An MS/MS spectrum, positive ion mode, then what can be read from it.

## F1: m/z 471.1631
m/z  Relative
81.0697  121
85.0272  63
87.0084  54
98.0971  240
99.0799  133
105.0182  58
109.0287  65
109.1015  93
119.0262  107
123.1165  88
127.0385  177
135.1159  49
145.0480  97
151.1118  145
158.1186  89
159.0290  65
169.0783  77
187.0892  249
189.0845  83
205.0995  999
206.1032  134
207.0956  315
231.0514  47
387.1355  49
Fragments with one fitting formula: 159.0290 C6H7O5+, 151.1118 C10H15O+, 123.1165 C9H15+, 109.1015 C8H13+, 109.0287 C6H5O2+, 105.0182 C3H5O4+, 81.0697 C6H9+. Formula: undetermined. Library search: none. tR 3.9 min.

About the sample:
Source given for the study: food metagenome
MS platform: maXis
Study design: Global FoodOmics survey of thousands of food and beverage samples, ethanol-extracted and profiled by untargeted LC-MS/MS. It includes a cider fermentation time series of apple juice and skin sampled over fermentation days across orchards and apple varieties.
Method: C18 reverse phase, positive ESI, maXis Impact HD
Extract: ethanol-water
Material: food
Project: GFOP - Food - Plate1-26;28
